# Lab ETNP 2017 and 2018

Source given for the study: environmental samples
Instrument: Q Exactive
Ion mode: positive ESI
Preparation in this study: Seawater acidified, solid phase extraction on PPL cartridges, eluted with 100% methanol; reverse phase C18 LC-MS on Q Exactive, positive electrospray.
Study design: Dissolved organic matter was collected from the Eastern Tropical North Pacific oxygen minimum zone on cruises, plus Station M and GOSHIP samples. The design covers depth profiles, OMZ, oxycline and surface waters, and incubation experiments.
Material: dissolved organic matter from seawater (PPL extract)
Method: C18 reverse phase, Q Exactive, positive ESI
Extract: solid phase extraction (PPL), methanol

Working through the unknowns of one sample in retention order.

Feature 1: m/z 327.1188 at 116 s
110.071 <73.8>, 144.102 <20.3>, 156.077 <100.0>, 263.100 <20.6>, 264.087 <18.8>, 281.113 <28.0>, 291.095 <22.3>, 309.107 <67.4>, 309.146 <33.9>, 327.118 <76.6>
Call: Composition C14H19N2O7+; not identified further. This ion alone may not settle the call.

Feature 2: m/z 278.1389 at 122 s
115.087 <14.6>, 126.092 <3.1> [C7H12NO+], 136.076 <12.5> [C8H10NO+], 232.134 <2.7> [C14H18NO2+ (CH2O2 lost)], 233.129 <2.0>, 236.172 <3.9>, 260.093 <2.4>, 260.129 <6.0> [C15H18NO3+ (H2O lost)], 261.125 <2.6>, 278.140 <100.0> [precursor]
Call: Composition C15H20NO4+; not identified further.

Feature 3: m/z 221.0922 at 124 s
130.065 <17.8> [C9H8N+ (C2H5NO3 lost)], 132.045 <8.2> [C8H6NO+ (C3H7NO2 lost)], 157.076 <9.9> [C10H9N2+ (CH2O2 + H2O lost)], 158.060 <36.8> [C10H8NO+ (CH5NO2 lost)], 161.096 <4.0>, 175.087 <100.0> [C10H11N2O+ (CH2O2 lost)], 193.061 <3.2>, 203.082 <7.6> [C11H11N2O2+ (H2O lost)], 204.066 <4.0> [C11H10NO3+ (NH3 lost)], 221.093 <33.7> [precursor]
Call: [M+H]+ of C11H12N2O3; best candidate, uncertain: Oxindolylalanine, NC(CC1C(=O)Nc2ccccc21)C(=O)O. Likely class: Indoles and derivatives.
Chance of each structure for C11H12N2O3 [M+H]+: Oxindolylalanine, NC(CC1C(=O)Nc2ccccc21)C(=O)O, p=64% | O=C(O)C1CC2c3ccccc3NOC2N1, p=4% | 2-(3-amino-2-oxo-3,4-dihydro-1H-quinolin-4-yl)acetic acid, NC1C(=O)Nc2ccccc2C1CC(=O)O, p=4% | O=C(O)C1CC2(O)c3ccccc3NC2N1, p=3% | other, p=25%

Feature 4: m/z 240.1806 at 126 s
89.060 <56.3> [C4H9O2+], 103.039 <78.3> [C4H7O3+], 133.086 <35.9>, 165.076 <9.4>, 177.112 <8.2> [C8H17O4+ (C2H9NO lost)], 180.139 <13.5>, 194.082 <8.0>, 195.123 <100.0> [C8H19O5+ (C2H7N lost)], 222.076 <13.7>, 222.149 <15.1>
Call: Likely formula C10H22O5 ([M+NH4]+, ion C10H26NO5+).
Chance of each structure for C10H22O5 [M+NH4]+: 3,6,9,12-Tetraoxatetradecan-1-ol, CCOCCOCCOCCOCCO, p=43% | other, p=57%

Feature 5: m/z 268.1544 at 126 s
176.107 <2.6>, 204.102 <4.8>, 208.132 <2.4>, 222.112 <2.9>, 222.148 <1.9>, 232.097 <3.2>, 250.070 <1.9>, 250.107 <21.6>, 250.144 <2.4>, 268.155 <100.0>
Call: Composition C14H22NO4+; not identified further.

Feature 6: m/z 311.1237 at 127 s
84.045 <17.8> [C4H6NO+], 122.071 <46.2>, 123.079 <23.3>, 136.076 <100.0> [C8H10NO+], 153.102 <31.7> [C8H13N2O+], 165.055 <55.2> [C9H9O3+], 182.081 <47.2> [C9H12NO3+], 293.113 <34.7> [C14H17N2O5+ (H2O lost)], 293.160 <99.0>, 311.124 <69.1> [precursor]
Call: [M+H]+ of C14H18N2O6; best candidate, uncertain: Glutamyltyrosine, NC(CCC(=O)NC(Cc1ccc(O)cc1)C(=O)O)C(=O)O. Likely class: Carboxylic acids and derivatives.
Chance of each structure for C14H18N2O6 [M+H]+: Glutamyltyrosine, NC(CCC(=O)NC(Cc1ccc(O)cc1)C(=O)O)C(=O)O, p=50% | other, p=50%

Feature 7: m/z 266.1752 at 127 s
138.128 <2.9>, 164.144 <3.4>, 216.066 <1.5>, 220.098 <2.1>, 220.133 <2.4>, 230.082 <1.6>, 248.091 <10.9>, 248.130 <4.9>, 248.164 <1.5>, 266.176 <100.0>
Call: Composition C15H24NO3+; not identified further. This scan alone may not settle the call.

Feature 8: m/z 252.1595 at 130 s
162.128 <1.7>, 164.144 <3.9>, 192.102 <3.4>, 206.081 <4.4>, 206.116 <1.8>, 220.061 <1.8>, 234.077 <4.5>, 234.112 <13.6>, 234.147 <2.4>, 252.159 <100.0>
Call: Best ion formula, uncertain: C14H22NO3+.

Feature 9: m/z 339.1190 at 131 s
201.103 <85.8> [C12H13N2O+], 232.097 <14.1> [C13H14NO3+], 275.099 <19.5>, 293.112 <30.6>, 303.096 <25.2>, 303.132 <15.1>, 321.108 <83.1> [C15H17N2O6+ (H2O lost)], 321.145 <37.1>, 322.094 <16.8>, 339.118 <100.0> [precursor]
Call: Likely formula C15H18N2O7 ([M+H]+, ion C15H19N2O7+).

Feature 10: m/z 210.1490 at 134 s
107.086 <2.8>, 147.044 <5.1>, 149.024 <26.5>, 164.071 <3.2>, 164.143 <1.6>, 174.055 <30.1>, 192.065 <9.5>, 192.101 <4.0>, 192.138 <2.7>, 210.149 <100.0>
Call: Best ion formula, uncertain: C12H20NO2+.

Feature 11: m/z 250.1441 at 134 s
98.060 <1.4> [C5H8NO+], 162.091 <1.3> [C10H12NO+ (C4H8O2 lost)], 176.107 <1.9> [C11H14NO+ (C3H6O2 lost)], 190.085 <1.2>, 190.123 <2.6> [C12H16NO+ (C2H4O2 lost)], 204.101 <2.6> [C12H14NO2+ (C2H6O lost)], 204.138 <1.8> [C13H18NO+ (CH2O2 lost)], 232.096 <7.5>, 232.133 <5.0> [C14H18NO2+ (H2O lost)], 250.143 <100.0> [precursor]
Call: Composition C14H20NO3+; not identified further.

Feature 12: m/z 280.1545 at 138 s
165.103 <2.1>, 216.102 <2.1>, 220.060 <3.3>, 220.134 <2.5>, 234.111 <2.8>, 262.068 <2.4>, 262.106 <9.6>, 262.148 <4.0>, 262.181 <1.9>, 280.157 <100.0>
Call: Mass differences fit C2H4O2 to 220.134.

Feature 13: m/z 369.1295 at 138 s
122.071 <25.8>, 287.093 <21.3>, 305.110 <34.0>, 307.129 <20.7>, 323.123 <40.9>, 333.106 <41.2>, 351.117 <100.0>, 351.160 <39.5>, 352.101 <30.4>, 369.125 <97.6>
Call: Mass differences fit CH2O2 to 323.123. By mass alone: 122.071 C6H8N3+.

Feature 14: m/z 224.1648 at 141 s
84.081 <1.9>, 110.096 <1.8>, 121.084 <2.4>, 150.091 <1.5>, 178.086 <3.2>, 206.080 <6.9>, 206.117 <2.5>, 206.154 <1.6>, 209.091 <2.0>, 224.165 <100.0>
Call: Best ion formula, uncertain: C13H22NO2+.

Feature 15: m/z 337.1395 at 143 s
273.120 <6.3> [C12H19NO6+•], 275.139 <5.8> [C15H19N2O3+ (CH2O3 lost)], 291.096 <6.8>, 291.134 <10.2> [C15H19N2O4+ (CH2O2 lost)], 293.151 <3.8> [C15H21N2O4+ (CO2 lost)], 301.117 <6.8>, 319.092 <9.3>, 319.129 <38.5> [C16H19N2O5+ (H2O lost)], 319.167 <4.9>, 337.141 <100.0> [precursor]
Call: Likely formula C16H20N2O6 ([M+H]+, ion C16H21N2O6+).

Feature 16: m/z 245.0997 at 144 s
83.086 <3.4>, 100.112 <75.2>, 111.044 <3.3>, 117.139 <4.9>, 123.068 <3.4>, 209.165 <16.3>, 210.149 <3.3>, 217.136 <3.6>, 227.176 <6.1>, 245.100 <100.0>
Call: No annotation.

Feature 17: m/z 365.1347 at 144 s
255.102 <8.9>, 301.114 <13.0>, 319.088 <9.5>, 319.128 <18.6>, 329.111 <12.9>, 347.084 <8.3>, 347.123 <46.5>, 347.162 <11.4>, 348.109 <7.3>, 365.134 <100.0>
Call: Best ion formula, uncertain: C17H21N2O7+.

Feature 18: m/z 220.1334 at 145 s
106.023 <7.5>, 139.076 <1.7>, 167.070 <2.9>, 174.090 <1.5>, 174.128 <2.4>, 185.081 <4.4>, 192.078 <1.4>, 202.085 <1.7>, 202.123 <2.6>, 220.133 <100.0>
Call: Best ion formula, uncertain: C13H18NO2+.

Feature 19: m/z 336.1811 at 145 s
101.060 <6.2> [C5H9O2+], 112.076 <2.6> [C6H10NO+], 127.087 <5.6>, 140.070 <2.9> [C7H10NO2+], 155.082 <3.2>, 176.092 <23.4> [C7H14NO4+], 318.102 <4.6>, 318.142 <4.0>, 319.128 <4.1>, 336.181 <100.0> [precursor]
Call: Best ion formula, uncertain: C18H26NO5+. This scan alone may not settle the call.
Chance of each structure for C18H25NO5 [M+H]+: Senecionine, CC=C1CC(C)C(C)(O)C(=O)OCC2=CCN3CCC(OC1=O)C23, p=7% | COc1cc2c(c(O)c1OC)C13CCC(OC)CC1N(CC3)C2O, p=3% | other, p=90%

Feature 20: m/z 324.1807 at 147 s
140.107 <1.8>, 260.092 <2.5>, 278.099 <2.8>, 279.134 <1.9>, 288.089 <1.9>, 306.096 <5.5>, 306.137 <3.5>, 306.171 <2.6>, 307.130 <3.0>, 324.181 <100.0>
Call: Best ion formula, uncertain: C17H26NO5+. This scan alone may not settle the call.

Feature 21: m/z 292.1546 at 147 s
96.081 <4.8> [C6H10N+], 110.097 <3.9> [C7H12N+], 157.076 <2.4>, 162.091 <2.4> [C10H12NO+], 175.087 <4.4>, 193.086 <2.7> [C11H13O3+ (C5H9NO lost)], 221.094 <2.8>, 274.114 <6.3>, 274.145 <12.0> [C16H20NO3+ (H2O lost)], 292.155 <100.0> [precursor]
Call: Likely formula C16H21NO4 ([M+H]+, ion C16H22NO4+).

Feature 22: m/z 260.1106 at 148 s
116.071 <4.3> [C5H10NO2+], 122.060 <1.7> [C7H8NO+], 126.055 <5.4> [C6H8NO2+], 146.060 <5.8>, 154.086 <3.5> [C8H12NO2+], 168.066 <10.2> [C8H10NO3+ (CH9NaO3 lost)], 196.097 <1.8>, 214.107 <5.5>, 242.101 <1.8>, 260.110 <100.0> [precursor]
Call: Best ion formula, uncertain: C9H19NNaO6+. This ion alone may not settle the call.

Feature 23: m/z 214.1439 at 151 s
95.049 <29.6> [C6H7O+], 119.086 <22.0> [C9H11+ (C2H9NO3 lost)], 123.117 <23.7> [C9H15+ (C2H5NO3 lost)], 133.101 <10.6> [C10H13+ (CH7NO3 lost)], 136.112 <29.5> [C9H14N+ (C2H6O3 lost)], 141.001 <43.0>, 154.123 <16.1> [C9H16NO+ (C2H4O2 lost)], 158.027 <21.1>, 196.133 <27.4> [C11H18NO2+ (H2O lost)], 214.144 <100.0> [precursor]
Call: Likely formula C11H19NO3 ([M+H]+, ion C11H20NO3+).

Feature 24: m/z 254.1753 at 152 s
87.044 <4.6> [C4H7O2+], 112.087 <3.8>, 136.075 <2.0> [C8H10NO+], 168.138 <5.4> [C10H18NO+ (C4H6O2 lost)], 208.096 <2.5>, 208.133 <2.0> [C12H18NO2+ (C2H6O lost)], 236.092 <7.0>, 236.130 <2.0>, 236.164 <10.9> [C14H22NO2+ (H2O lost)], 254.176 <100.0> [precursor]
Call: Best ion formula, uncertain: C14H24NO3+.

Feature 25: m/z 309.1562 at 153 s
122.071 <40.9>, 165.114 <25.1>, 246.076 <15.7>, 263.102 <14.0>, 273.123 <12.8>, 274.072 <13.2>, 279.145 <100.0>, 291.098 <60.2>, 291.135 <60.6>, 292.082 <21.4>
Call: Mass differences fit CH2O to 279.145. By mass alone: 165.114 C8H13N4+, 122.071 C6H8N3+.

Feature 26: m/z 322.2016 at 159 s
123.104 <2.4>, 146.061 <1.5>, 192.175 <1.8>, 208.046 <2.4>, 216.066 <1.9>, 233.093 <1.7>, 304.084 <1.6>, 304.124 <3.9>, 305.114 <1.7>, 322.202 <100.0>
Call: Best ion formula, uncertain: C18H28NO4+.

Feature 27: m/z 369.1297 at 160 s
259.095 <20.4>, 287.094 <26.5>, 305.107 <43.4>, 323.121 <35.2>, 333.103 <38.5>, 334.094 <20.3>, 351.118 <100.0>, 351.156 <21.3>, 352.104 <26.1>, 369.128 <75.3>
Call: Composition C16H21N2O8+; not identified further.

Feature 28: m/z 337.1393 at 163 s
273.121 <6.1> [C12H19NO6+•], 275.141 <4.0>, 291.133 <9.0>, 293.150 <5.1> [C15H21N2O4+ (CO2 lost)], 301.117 <8.0>, 319.091 <10.5>, 319.129 <36.9> [C16H19N2O5+ (H2O lost)], 319.167 <4.1>, 320.115 <5.9>, 337.140 <100.0> [precursor]
Call: Best ion formula, uncertain: C16H21N2O6+.

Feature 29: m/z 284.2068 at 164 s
89.060 <72.8> [C4H9O2+], 133.086 <62.3> [C6H13O3+], 151.097 <6.3> [C6H15O4+], 177.113 <12.2>, 180.114 <3.4>, 195.123 <4.7> [C8H19O5+ (C4H11NO lost)], 220.097 <2.7>, 239.149 <100.0> [C10H23O6+ (C2H7N lost)], 248.092 <3.0>, 266.103 <6.5>
Call: [M+NH4]+ of C12H26O6; best candidate, uncertain: 3,6,9,12,15-Pentaoxaheptadecan-1-ol, CCOCCOCCOCCOCCOCCO. Likely class: Organooxygen compounds.
Chance of each structure for C12H26O6 [M+NH4]+: 3,6,9,12,15-Pentaoxaheptadecan-1-ol, CCOCCOCCOCCOCCOCCO, p=54% | other, p=46%

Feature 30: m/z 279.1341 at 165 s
144.102 <4.0> [C7H14NO2+], 149.024 <5.6> [C8H5O3+], 217.099 <2.4>, 219.057 <23.8>, 233.131 <4.1>, 235.144 <4.4> [C13H19N2O2+ (CO2 lost)], 261.087 <6.0>, 261.124 <20.2> [C14H17N2O3+ (H2O lost)], 262.108 <3.4> [C14H16NO4+ (NH3 lost)], 279.135 <100.0> [precursor]
Call: Composition C14H19N2O4+; not identified further. This scan alone may not settle the call.
